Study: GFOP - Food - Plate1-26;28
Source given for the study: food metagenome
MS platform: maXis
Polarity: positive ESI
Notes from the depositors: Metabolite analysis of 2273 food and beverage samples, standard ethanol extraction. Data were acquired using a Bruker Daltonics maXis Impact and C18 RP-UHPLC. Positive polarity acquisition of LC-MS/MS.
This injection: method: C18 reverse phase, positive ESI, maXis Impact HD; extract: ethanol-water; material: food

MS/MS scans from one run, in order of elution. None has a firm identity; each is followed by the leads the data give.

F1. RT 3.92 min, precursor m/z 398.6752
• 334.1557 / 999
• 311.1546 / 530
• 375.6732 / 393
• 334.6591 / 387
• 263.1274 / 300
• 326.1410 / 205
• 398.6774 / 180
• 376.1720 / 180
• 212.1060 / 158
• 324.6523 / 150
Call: Losses from the precursor: CH2O2 + H2O to 334.6591.

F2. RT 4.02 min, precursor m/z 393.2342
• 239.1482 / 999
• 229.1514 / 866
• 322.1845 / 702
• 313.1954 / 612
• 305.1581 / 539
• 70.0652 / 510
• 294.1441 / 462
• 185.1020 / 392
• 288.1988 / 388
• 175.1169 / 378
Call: Low-mass fragments fit 70.0652 C4H8N+. Possible markers: 70.0652 (proline immonium).

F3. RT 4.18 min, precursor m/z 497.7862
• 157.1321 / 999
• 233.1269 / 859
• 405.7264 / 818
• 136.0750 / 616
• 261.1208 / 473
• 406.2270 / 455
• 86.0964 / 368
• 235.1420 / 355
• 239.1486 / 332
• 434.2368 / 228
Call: Low-mass fragments fit 86.0964 C5H12N+. Possible markers: 86.0964 (leucine or isoleucine immonium).

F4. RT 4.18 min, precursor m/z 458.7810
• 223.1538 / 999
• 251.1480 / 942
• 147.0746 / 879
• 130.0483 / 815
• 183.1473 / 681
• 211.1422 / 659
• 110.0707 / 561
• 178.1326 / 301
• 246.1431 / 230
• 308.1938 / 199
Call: Low-mass fragments fit 110.0707 C5H8N3+. Possible markers: 110.0707 (histidine immonium).

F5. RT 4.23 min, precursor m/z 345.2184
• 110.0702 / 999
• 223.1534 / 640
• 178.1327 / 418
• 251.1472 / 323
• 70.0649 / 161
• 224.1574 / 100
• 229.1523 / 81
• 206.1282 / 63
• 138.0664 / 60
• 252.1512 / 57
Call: Likely magnesium adduct ion: MgC13H34N2O5Na+. Confidence 0.51.

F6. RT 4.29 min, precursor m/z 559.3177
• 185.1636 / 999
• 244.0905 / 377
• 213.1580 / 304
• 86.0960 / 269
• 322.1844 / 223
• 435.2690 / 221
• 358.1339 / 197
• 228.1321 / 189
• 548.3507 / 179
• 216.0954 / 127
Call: Low-mass fragments fit 86.0960 C5H12N+. Possible markers: 86.0960 (leucine or isoleucine immonium).

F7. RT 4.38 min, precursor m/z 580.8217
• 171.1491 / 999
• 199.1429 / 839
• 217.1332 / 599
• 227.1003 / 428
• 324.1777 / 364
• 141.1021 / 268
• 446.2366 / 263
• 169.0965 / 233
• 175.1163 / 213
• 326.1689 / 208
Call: No confident match or formula.

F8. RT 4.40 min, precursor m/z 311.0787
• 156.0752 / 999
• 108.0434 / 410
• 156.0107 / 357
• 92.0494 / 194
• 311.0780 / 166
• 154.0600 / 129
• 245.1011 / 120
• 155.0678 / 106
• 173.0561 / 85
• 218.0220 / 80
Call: [M+H]+ of C12H14N4O4S, probably Sulfadimethoxine, COc1cc(NS(=O)(=O)c2ccc(N)cc2)nc(OC)n1. Likely class: Benzene and substituted derivatives. Confidence 0.79.
Possible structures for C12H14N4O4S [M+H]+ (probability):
  Sulfadimethoxine, COc1cc(NS(=O)(=O)c2ccc(N)cc2)nc(OC)n1: 0.79
  sulphamoprine, COc1cc(OC)nc(NS(=O)(=O)c2ccc(N)cc2)n1: 0.09
  Sulfadoxine, COc1ncnc(NS(=O)(=O)c2ccc(N)cc2)c1OC: 0.05
  none of these: 0.07
Annotated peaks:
  m/z 92.0494 C6H6N+ (*c1ccc(N)cc1)
  m/z 154.0600 C6H8N3O2+ (*Nc1cc(OC)nc(OC)n1)
  m/z 155.0678 C6H9N3O2+•
  m/z 156.0107 C6H6NO2S+ (*S(=O)(=O)c1ccc(N)cc1)
  m/z 173.0561 C6H9N2O4+
  m/z 218.0220 C6H8N3O4S+ (*S(=O)(=O)Nc1cc(OC)nc(OC)n1)
  m/z 311.0780 C12H15N4O4S+ (precursor)

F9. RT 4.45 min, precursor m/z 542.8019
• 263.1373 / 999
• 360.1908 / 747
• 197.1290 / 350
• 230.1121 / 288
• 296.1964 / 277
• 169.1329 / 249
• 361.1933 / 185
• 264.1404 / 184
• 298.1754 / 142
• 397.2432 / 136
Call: Unknown.

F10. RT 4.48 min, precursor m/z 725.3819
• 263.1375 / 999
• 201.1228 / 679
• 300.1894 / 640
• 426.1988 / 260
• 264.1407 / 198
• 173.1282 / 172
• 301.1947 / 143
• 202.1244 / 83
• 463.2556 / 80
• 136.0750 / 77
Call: Likely formula C37H52N6O9 ([M+H]+, ion C37H53N6O9+). This scan alone may not settle the call. Confidence 0.77.
Annotated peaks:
  m/z 136.0750 C8H10NO+
  m/z 173.1282 C8H17N2O2+
  m/z 201.1228 C9H17N2O3+
  m/z 300.1894 C9H26N5O6+
  m/z 426.1988 C18H28N5O7+

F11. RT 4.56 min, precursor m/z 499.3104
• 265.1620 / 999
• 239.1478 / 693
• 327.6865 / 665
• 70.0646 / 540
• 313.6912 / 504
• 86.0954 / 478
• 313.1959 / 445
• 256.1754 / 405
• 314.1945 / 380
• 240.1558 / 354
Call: Low-mass fragments fit 86.0954 C5H12N+, 70.0646 C4H8N+. Possible markers: 86.0954 (leucine or isoleucine immonium), 70.0646 (proline immonium).

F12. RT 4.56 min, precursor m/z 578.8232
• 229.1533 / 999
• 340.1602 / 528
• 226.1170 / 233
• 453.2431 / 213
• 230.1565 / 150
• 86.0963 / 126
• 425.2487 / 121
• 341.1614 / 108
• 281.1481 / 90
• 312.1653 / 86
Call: Low-mass fragments fit 86.0963 C5H12N+.

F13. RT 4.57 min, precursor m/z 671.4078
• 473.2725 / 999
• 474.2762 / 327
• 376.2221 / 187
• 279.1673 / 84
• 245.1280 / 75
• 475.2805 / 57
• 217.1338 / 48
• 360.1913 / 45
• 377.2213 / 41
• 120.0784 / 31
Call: [M+H]+ of C35H54N6O7; a weak lead is CC(C)CC(NC(=O)C(Cc1ccccc1)NC(=O)C1CCCN1C(=O)C1CCCN1C(=O)C(NC(=O)C(N)C(C)C)C(C)C)C(=O)O or something close to it. Likely class: Polypeptides. Confidence 0.58.
Possible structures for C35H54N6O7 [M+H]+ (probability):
  CC(C)CC(NC(=O)C(Cc1ccccc1)NC(=O)C1CCCN1C(=O)C1CCCN1C(=O)C(NC(=O)C(N)C(C)C)C(C)C)C(=O)O: 0.58
  CCC(C)C(NC(=O)C(Cc1ccccc1)NC(=O)C1CCCN1C(=O)C1CCCN1C(=O)C(NC(=O)C(N)C(C)C)C(C)C)C(=O)O (in silico): 0.05
  none of these: 0.37
Annotated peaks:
  m/z 217.1338 C13H17N2O+
  m/z 245.1280 C14H17N2O2+
  m/z 360.1913 C19H26N3O4+
  m/z 376.2221 C20H30N3O4+
  m/z 377.2213 C24H29N2O2+

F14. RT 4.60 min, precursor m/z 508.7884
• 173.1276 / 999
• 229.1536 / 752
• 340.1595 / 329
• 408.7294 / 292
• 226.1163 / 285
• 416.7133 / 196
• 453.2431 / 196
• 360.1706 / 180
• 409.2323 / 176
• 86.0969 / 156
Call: Low-mass fragments fit 86.0969 C5H12N+. Possible markers: 86.0969 (leucine or isoleucine immonium).

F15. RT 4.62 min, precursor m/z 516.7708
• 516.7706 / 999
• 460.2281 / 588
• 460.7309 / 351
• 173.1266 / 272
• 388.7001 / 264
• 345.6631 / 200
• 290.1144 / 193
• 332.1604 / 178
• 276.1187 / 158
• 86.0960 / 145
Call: Low-mass fragments fit 86.0960 C5H12N+. Possible markers: 86.0960 (leucine or isoleucine immonium).

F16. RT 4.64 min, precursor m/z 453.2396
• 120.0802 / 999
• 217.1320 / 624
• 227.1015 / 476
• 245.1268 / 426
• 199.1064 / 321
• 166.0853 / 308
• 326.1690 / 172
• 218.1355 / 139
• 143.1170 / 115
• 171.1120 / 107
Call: Low-mass fragments fit 120.0802 C8H10N+. Possible markers: 120.0802 (phenylalanine immonium).

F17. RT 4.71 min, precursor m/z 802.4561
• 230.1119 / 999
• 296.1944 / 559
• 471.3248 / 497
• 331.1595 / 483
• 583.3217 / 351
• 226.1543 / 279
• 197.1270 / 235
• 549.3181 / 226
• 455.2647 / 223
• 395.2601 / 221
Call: No confident match or formula.

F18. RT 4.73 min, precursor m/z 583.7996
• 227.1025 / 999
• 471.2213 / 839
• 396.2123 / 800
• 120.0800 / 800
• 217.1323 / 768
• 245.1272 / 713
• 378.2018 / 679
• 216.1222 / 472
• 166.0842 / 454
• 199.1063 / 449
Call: Low-mass fragments fit 120.0800 C8H10N+. Possible markers: 120.0800 (phenylalanine immonium).

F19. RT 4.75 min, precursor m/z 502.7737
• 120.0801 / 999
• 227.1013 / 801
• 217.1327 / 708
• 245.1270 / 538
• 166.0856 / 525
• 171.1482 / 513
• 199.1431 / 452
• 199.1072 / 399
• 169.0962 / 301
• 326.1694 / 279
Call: Low-mass fragments fit 120.0801 C8H10N+. Possible markers: 120.0801 (phenylalanine immonium).

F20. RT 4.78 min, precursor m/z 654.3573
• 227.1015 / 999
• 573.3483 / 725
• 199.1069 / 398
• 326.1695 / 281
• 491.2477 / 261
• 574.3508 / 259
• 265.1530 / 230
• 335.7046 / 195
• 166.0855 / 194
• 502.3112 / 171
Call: Unassigned.

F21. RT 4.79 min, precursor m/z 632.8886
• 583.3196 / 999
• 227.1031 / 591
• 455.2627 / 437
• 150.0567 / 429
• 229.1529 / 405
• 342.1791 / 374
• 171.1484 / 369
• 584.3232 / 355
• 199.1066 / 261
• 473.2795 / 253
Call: No annotation.

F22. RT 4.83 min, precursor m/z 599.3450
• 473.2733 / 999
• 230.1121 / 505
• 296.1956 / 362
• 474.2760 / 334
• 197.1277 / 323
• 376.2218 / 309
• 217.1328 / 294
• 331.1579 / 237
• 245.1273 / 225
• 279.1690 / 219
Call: No annotation.

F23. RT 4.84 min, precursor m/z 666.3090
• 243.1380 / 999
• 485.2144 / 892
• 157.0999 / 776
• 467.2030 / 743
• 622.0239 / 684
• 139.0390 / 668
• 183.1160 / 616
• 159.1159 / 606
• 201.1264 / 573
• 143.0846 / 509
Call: Tentatively Natamycin, CC1CC=CC=CC=CC=CC(OC2OC(C)C(O)C(N)C2O)CC2OC(O)(CC(O)CC3OC3C=CC(=O)O1)CC(O)C2C(=O)O (C33H47NO13, [M+H]+). Likely class: Organooxygen compounds. Confidence 0.52.
Possible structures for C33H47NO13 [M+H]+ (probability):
  Natamycin, CC1CC=CC=CC=CC=CC(OC2OC(C)C(O)C(N)C2O)CC2OC(O)(CC(O)CC3OC3C=CC(=O)O1)CC(O)C2C(=O)O: 0.52
  CC1CC=CC=CC=CC=CC(OC2OC(C)C(O)C(N)C2O)CC(O)C(C(=O)O)C(O)CC(=O)CC(O)CC2OC2C=CC(=O)O1: 0.23
  CC1CC=CC=CC=CC=CC(OC2OC(C)C(N)C(O)C2O)CC2OC(O)(CC(O)CC3OC3C=CC(=O)O1)CC(O)C2C(=O)O: 0.13
  none of these: 0.12
Annotated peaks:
  m/z 139.0390 C7H7O3+
  m/z 143.0846 C11H11+
  m/z 159.1159 C12H15+
  m/z 183.1160 C14H15+
  m/z 201.1264 C14H17O+
  m/z 243.1380 C16H19O2+
  m/z 485.2144 C27H33O8+

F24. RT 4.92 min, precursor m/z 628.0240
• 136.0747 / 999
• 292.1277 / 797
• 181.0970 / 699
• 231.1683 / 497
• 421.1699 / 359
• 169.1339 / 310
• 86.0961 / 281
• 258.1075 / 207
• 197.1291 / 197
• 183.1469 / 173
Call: Low-mass fragments fit 169.1339 C9H17N2O+, 86.0961 C5H12N+. Possible markers: 86.0961 (leucine or isoleucine immonium).

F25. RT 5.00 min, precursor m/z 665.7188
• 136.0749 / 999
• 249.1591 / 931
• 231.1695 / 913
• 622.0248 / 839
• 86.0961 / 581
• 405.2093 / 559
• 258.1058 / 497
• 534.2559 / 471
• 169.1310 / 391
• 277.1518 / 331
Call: Low-mass fragments fit 86.0961 C5H12N+. Possible markers: 86.0961 (leucine or isoleucine immonium).

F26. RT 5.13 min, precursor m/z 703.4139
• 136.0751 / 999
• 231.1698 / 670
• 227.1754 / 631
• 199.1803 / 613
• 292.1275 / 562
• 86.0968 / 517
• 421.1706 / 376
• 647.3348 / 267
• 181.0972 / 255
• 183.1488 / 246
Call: Low-mass fragments fit 86.0968 C5H12N+. Possible markers: 86.0968 (leucine or isoleucine immonium).

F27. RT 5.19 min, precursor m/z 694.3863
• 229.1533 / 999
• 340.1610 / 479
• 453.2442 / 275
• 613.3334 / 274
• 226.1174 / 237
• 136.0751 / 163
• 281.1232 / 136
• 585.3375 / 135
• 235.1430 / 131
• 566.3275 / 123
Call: No confident match or formula.

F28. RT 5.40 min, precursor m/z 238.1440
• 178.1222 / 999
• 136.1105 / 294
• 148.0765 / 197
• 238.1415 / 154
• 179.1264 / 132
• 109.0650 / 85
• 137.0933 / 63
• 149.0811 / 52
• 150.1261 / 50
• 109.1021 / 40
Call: Likely formula C13H19NO3 ([M+H]+, ion C13H20NO3+). This scan alone may not settle the call. Confidence 0.83.
Annotated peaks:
  m/z 109.0650 C7H9O+
  m/z 109.1021 C8H13+
  m/z 148.0765 C9H10NO+ loss of C4H10O2
  m/z 178.1222 C11H16NO+ loss of C2H4O2
  m/z 238.1415 C13H20NO3+ (precursor)

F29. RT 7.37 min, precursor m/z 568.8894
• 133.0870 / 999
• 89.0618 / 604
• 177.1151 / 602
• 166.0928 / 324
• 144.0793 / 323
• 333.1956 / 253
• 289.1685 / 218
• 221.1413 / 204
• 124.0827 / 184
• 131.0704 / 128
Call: Unassigned.

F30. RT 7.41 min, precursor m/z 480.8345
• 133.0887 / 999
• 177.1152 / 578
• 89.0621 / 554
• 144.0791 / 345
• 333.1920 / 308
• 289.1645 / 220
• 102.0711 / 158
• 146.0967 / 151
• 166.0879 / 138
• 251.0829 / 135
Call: Low-mass fragments fit 146.0967 C10H12N+.

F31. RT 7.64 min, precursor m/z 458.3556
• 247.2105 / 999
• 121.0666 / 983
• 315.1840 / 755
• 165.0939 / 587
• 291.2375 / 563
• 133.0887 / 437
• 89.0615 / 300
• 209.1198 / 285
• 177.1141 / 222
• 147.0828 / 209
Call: No confident match or formula.

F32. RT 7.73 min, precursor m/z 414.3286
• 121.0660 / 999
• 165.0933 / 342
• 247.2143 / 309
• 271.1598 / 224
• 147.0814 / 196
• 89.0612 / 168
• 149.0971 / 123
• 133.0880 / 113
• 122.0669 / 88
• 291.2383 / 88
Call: Low-mass fragments fit 149.0971 C10H13O+.

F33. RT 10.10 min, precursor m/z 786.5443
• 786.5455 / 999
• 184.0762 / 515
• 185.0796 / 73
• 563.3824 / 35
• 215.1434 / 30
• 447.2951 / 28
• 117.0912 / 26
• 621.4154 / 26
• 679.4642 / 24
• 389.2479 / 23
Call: Likely formula C46H76NO7P ([M+H]+, ion C46H77NO7P+). This scan alone may not settle the call. Confidence 0.71.
Annotated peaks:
  m/z 117.0912 C6H13O2+
  m/z 184.0762 C12H10NO+
  m/z 215.1434 C15H19O+
  m/z 389.2479 C27H33O2+
  m/z 786.5455 C46H77NO7P+ (precursor)

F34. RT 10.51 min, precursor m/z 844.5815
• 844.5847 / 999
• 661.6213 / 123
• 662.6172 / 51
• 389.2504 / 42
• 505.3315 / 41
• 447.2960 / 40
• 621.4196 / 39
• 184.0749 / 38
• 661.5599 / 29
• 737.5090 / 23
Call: Tentative composition C49H83NO8P+. This scan alone may not settle the call.
